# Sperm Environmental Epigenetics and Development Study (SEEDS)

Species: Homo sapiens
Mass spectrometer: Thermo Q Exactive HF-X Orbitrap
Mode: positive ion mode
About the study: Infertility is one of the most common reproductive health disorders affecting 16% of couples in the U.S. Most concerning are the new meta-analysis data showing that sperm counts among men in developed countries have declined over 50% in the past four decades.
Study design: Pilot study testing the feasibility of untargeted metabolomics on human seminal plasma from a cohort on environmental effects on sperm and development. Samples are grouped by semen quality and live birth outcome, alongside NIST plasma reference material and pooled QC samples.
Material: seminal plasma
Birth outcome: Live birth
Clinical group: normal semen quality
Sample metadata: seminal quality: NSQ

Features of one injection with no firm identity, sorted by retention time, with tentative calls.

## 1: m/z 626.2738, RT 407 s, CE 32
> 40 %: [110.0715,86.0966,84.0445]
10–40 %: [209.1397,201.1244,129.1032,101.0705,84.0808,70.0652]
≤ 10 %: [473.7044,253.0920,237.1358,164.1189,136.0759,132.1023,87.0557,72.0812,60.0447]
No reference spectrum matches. No formula scored well. Low-mass fragments fit 136.0759 C8H10NO+, 132.1023 C6H14NO2+, 110.0715 C5H8N3+, 101.0705 C4H9N2O+, 86.0966 C5H12N+, 84.0808 C5H10N+, 84.0445 C4H6NO+, 72.0812 C4H10N+, 70.0652 C4H8N+, 60.0447 C2H6NO+. The spectrum may be mixed.

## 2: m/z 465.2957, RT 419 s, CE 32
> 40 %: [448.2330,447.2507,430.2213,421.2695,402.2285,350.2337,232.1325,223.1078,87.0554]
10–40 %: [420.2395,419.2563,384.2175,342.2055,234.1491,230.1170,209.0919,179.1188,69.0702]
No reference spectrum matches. No formula scored well. Low-mass fragments fit 87.0554 C3H7N2O+, 69.0702 C5H9+. The spectrum may be mixed.

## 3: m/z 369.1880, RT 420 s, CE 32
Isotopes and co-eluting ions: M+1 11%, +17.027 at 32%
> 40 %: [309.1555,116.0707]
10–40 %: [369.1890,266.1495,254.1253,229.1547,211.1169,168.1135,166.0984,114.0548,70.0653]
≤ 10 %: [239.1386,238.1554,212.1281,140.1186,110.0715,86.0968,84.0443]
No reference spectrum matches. Tentative formulas, best first: C15H25N6O5+ (100% of fragment height); C14H29N2O9+ (68% of fragment height). If right, neutral C15H24N6O5, [M+H]+. Assuming C15H25N6O5+: peaks explained: 309.1555 C14H21N4O4+, 266.1495 C13H20N3O3+, 254.1253 C10H16N5O3+, 239.1386 C12H19N2O3+, 238.1554 C12H20N3O2+, 229.1547 C11H21N2O3+, 212.1281 C11H18NO3+, 168.1135 C8H14N3O+, 166.0984 C8H12N3O+, 140.1186 C7H14N3+, 116.0707 C5H10NO2+, 114.0548 C5H8NO2+, 110.0715 C5H8N3+, 86.0968 C5H12N+, 84.0443 C4H6NO+, 70.0653 C4H8N+.

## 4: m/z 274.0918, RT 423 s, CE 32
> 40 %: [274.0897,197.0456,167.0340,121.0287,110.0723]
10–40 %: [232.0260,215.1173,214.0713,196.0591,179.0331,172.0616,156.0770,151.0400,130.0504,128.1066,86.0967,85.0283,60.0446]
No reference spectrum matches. No formula scored well. Low-mass fragments fit 172.0616 C8H6N5+, 156.0770 C6H10N3O2+, 130.0504 C5H8NO3+, 86.0967 C5H12N+, 85.0283 C4H5O2+, 60.0446 C2H6NO+. The spectrum may be mixed.

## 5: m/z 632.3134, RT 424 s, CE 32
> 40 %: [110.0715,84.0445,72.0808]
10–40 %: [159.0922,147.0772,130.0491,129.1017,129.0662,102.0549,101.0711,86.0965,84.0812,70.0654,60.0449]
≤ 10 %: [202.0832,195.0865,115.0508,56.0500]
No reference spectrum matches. Tentative formulas, best first: C27H46N5O12+ (92% of fragment height). Low-mass fragments fit 159.0922 C10H11N2+, 129.0662 C5H9N2O2+, 115.0508 C4H7N2O2+, 110.0715 C5H8N3+, 102.0549 C4H8NO2+, 101.0711 C4H9N2O+, 86.0965 C5H12N+, 84.0812 C5H10N+, 84.0445 C4H6NO+, 72.0808 C4H10N+, 70.0654 C4H8N+, 60.0449 C2H6NO+, 56.0500 C3H6N+. The spectrum may be mixed.

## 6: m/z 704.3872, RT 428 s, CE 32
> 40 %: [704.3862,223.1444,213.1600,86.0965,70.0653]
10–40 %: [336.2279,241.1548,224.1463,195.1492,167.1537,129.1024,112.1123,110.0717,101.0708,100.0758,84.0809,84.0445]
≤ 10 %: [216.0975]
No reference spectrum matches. No formula scored well. Low-mass fragments fit 129.1024 C6H13N2O+, 112.1123 C7H14N+, 110.0717 C5H8N3+, 101.0708 C4H9N2O+, 100.0758 C5H10NO+, 86.0965 C5H12N+, 84.0809 C5H10N+, 84.0445 C4H6NO+, 70.0653 C4H8N+. The spectrum may be mixed.

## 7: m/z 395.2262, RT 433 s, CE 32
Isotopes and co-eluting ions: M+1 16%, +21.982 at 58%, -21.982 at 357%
> 40 %: [282.1421 [C11H21N3NaO4+]]
10–40 %: [377.2555,279.1768,278.1758 [C16H24NO3+],264.1309,169.0590 [C5H10N2NaO3+],152.1058 [C7H12N4+•],152.0323 [C5H7NNaO3+],151.0990 [C9H13NO+•],139.0973 [C6H11N4+],123.0530 [C4H8N2NaO+],114.1032 [C5H12N3+],110.0719 [C5H8N3+],81.0701 [C6H9+],70.0657 [C4H8N+]]
≤ 10 %: [236.1378 [C10H19N3NaO2+],153.1129 [C7H13N4+],86.0961 [C5H12N+]]
C17H32N4NaO5+; most likely C17H32N4O5 as [M+Na]+. No structure assigned. This scan alone may not settle the call.

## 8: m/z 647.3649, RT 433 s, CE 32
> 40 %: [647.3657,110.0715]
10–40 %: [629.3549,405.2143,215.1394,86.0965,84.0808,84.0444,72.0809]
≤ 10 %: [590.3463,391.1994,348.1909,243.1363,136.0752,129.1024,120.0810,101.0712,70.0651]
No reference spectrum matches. Tentative formulas, best first: C33H51N4O9+ (97% of fragment height). Precursor loses H2O to 629.3549. Low-mass fragments fit 129.1024 C6H13N2O+, 120.0810 C8H10N+, 110.0715 C5H8N3+, 101.0712 C4H9N2O+, 86.0965 C5H12N+, 84.0808 C5H10N+, 84.0444 C4H6NO+, 72.0809 C4H10N+, 70.0651 C4H8N+. The spectrum may be mixed.
